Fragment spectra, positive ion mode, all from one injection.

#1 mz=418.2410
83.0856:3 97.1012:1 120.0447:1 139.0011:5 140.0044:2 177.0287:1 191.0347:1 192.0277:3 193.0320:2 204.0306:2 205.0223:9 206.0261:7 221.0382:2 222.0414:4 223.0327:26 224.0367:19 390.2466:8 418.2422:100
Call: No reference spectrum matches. No confident formula. Neutral losses: CO to 390.2466. By mass alone: 83.0856 C6H11+. It comes off at 5.9 min.

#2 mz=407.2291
78.9671:9[CH3S2+] 84.9971:6 108.9776:8[C2H5OS2+] 118.0129:5 136.9723:100[C3H5O2S2+] 158.0200:6 164.9675:6[C4H5O3S2+] 182.9776:87[C4H7O4S2+] 272.0605:6
Call: C20H39O4S2+; most likely C20H38O4S2 as [M+H]+. No structure assigned. It comes off at 5.9 min.
Ranked candidates for C20H38O4S2 [M+H]+: CCCCC(CC)COC(=O)CSSCC(=O)OCC(CC)CCCC (40%); CC(C)CCCCCOC(=O)CSSCC(=O)OCCCCCC(C)C (6%); octyl 2-[(2-octoxy-2-oxoethyl)disulfanyl]acetate, CCCCCCCCOC(=O)CSSCC(=O)OCCCCCCCC (4%); something else (50%)

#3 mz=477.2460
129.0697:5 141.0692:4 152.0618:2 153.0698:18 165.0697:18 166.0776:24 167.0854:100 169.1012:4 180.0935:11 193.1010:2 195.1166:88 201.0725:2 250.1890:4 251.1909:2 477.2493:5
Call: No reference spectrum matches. Formula candidates: C24H38NaO8+ (score 0.13, explains 93%). By mass alone: 129.0697 C10H9+. It comes off at 5.9 min.

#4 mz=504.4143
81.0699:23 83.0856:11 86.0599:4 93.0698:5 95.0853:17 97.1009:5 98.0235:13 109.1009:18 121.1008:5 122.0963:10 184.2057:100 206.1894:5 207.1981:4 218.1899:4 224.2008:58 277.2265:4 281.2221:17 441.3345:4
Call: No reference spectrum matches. Formula candidates: C30H54N3O3+ (score 0.15, explains 100%). By mass alone: 122.0963 C8H12N+, 109.1009 C8H13+, 98.0235 C4H4NO2+, 95.0853 C7H11+, 83.0856 C6H11+, 81.0699 C6H9+. It comes off at 5.9 min.

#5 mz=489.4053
79.0545:20[C6H7+] 80.0130:30[C4H2NO+] 81.0699:66[C6H9+] 83.0855:31[C6H11+] 93.0697:42[C7H9+] 95.0855:83[C7H11+] 98.0235:100[C4H4NO2+] 107.0855:25[C8H11+] 109.1011:93[C8H13+] 121.1010:90[C9H13+] 123.1166:10[C9H15+] 135.1166:35[C10H15+] 165.1634:9[C12H21+] 184.2060:17[C12H26N+] 191.1798:24[C14H23+] 220.2066:9[C15H26N+] 262.2157:38[C17H28NO+] 306.2062:27[C18H28NO3+ (loss of C12H25N)]
Call: Tentative composition C30H53N2O3+. It comes off at 6.0 min.

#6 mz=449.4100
81.0699:8[C6H9+] 82.0652:7[C5H8N+] 83.0855:4[C6H11+] 93.0699:3 95.0854:11[C7H11+] 97.1011:3 109.0888:3 109.1011:8[C8H13+] 121.1009:4[C9H13+] 122.0963:18[C8H12N+] 123.1042:4 135.1168:3 164.1433:3 178.1589:3 207.1980:19 224.2007:18[C14H26NO+] 226.2164:100[C14H28NO+] 449.4097:12[C28H53N2O2+ precursor]
Call: Tentative composition C28H53N2O2+. It comes off at 6.0 min.
Ranked candidates for C28H52N2O2 [M+H]+: CCCCCCCCCCCC(=O)C(C)=NN=C(C)C(=O)CCCCCCCCCCC (21%); something else (79%)

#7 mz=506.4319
80.0134:3 81.0701:8[C6H9+] 83.0856:3 89.0595:4 95.0855:9[C7H11+] 96.0808:2 97.1010:2 98.0237:10[C4H4NO2+] 184.2059:54[C12H26N+] 226.2164:100[C14H28NO+] 258.7466:2 276.2300:2 281.2217:15[C16H29N2O2+] 323.2349:3 332.8567:2 343.9251:2 414.9383:2
Call: Tentative composition C30H56N3O3+. Another ion of the same compound would help confirm this. It comes off at 6.1 min.

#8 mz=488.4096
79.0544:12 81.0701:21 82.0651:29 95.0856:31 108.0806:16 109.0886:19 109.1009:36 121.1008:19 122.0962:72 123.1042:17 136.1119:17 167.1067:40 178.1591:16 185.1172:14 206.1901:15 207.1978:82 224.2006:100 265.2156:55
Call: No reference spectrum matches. Formula candidates: C31H54NO3+ (score 0.90, explains 100%). Assuming C31H54NO3+: assigned ions: 265.2156 C17H29O2+, 224.2006 C14H26NO+, 206.1901 C14H24N+, 185.1172 C10H17O3+, 178.1591 C12H20N+, 167.1067 C10H15O2+, 136.1119 C9H14N+, 122.0962 C8H12N+, 121.1008 C9H13+, 109.1009 C8H13+, 108.0806 C7H10N+, 95.0856 C7H11+, 82.0651 C5H8N+, 81.0701 C6H9+, 79.0544 C6H7+. It comes off at 6.4 min.

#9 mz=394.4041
83.0856:8[C6H11+] 85.1013:2[C6H13+] 97.1011:6[C7H13+] 111.1164:2[C8H15+] 154.9781:2 200.2008:12[C12H26NO+ (loss of C14H26)] 211.8098:1 236.2007:2 246.9562:2 324.3700:2 388.0935:2 394.4037:100[C26H52NO+ precursor]
Call: C26H52NO+; most likely C26H51NO as [M+H]+. No structure assigned. It comes off at 7.0 min.

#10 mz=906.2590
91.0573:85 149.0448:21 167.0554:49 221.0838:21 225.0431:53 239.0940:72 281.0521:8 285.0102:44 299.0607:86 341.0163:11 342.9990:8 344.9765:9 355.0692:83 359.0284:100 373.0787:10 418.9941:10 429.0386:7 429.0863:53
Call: Reads as siloxane background ion. It comes off at 7.6 min.

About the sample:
Source: Pseudomonas
Acquired on: Q Exactive
Study: Fractions Pseudomonas
